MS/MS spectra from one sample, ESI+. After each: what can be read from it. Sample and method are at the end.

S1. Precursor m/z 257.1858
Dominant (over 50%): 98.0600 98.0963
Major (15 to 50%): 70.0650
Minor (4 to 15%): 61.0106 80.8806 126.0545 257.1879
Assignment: Best ion formula, uncertain: C13H25N2O3+. Confidence 0.83. The spectrum may be mixed. It comes off at 15.8 min. CE 50.
Peak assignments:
70.0650 = C4H8N+
98.0600 = C5H8NO+
98.0963 = C6H12N+
126.0545 = C6H8NO2+
257.1879 = C13H25N2O3+ precursor

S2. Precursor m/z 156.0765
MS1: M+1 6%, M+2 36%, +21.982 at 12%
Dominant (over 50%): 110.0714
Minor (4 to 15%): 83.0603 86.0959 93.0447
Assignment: [M+H]+ of C6H9N3O2, probably histidine, NC(Cc1c[nH]cn1)C(=O)O. Class: Carboxylic acids and derivatives. Confidence 0.72. It comes off at 15.8 min. CE 50.
Structure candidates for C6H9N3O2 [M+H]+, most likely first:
histidine, NC(Cc1c[nH]cn1)C(=O)O, p=72%
[2-amino-2-(1H-imidazol-5-yl)ethyl] formate, NC(COC=O)c1cnc[nH]1, p=5%
something else, p=23%
Peak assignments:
83.0603 = C4H7N2+ (*Cc1c[nH]cn1)
93.0447 = C5H5N2+
110.0714 = C5H8N3+ histidine immonium

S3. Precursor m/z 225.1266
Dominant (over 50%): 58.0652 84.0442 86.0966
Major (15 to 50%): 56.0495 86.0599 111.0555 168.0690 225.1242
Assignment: Fragments with one fitting formula: 86.0966 C5H12N+, 58.0652 C3H8N+. No formula scored well. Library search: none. The spectrum may be mixed. It comes off at 15.8 min. CE 50.

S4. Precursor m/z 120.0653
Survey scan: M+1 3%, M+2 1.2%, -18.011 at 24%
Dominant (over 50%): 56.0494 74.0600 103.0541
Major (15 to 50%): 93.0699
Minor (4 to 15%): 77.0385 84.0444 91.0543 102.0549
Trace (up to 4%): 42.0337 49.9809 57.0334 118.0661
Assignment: Ion formula C4H10NO3+; adduct and structure open. Class: Carboxylic acids and derivatives. Confidence 1.00. It comes off at 15.8 min. CE 50.
Peak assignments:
56.0494 = C3H6N+
74.0600 = C3H8NO+
84.0444 = C4H6NO+
102.0549 = C4H8NO2+

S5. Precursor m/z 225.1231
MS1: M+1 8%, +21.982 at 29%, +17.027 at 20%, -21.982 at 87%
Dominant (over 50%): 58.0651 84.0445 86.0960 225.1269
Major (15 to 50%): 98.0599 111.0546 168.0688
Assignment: Tentative formulas, best first: C11H17N2O3+ (score 0.84, explains 74%). Top candidate: [M+H]+ of C11H16N2O3. Under C11H17N2O3+: fragments: 111.0546 C5H7N2O+, 98.0599 C5H8NO+, 86.0960 C5H12N+, 84.0445 C4H6NO+, 58.0651 C3H8N+. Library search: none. It comes off at 15.8 min. CE 50.

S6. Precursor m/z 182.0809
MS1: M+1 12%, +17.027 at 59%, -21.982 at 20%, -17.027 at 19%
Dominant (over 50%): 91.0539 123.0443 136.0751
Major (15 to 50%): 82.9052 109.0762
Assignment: C9H12NO3+; most likely C9H11NO3 as [M+H]+. No structure assigned. Confidence 0.83. It comes off at 15.8 min. CE 50.
Structure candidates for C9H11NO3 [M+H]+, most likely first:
3-Hydroxyphenylalanine, NC(Cc1cccc(O)c1)C(=O)O, p=26%
Tyrosine, NC(Cc1ccc(O)cc1)C(=O)O, p=10%
something else, p=64%
Peak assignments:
91.0539 = C7H7+
123.0443 = C7H7O2+
136.0751 = C8H10NO+

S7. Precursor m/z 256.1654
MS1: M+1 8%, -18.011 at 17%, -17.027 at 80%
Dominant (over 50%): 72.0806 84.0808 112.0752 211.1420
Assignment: Best ion formula, uncertain: C12H22N3O3+. Class: Carboxylic acids and derivatives. Confidence 0.68. It comes off at 15.8 min. CE 50.
Peak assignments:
72.0806 = C4H10N+
84.0808 = C5H10N+
112.0752 = C6H10NO+

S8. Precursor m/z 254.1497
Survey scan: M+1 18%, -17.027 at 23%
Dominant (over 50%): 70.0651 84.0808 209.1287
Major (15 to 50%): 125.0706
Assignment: Ion formula C12H20N3O3+; adduct and structure open. Class: Carboxylic acids and derivatives. This scan alone may not settle the call. Confidence 0.90. It comes off at 15.8 min. CE 50.
Peak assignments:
70.0651 = C4H8N+
84.0808 = C5H10N+
125.0706 = C6H9N2O+
209.1287 = C11H17N2O2+

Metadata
Instrument: Thermo Orbitrap Exploris 240
Sample metadata: run type: blank; material: Bacterial cells
Title: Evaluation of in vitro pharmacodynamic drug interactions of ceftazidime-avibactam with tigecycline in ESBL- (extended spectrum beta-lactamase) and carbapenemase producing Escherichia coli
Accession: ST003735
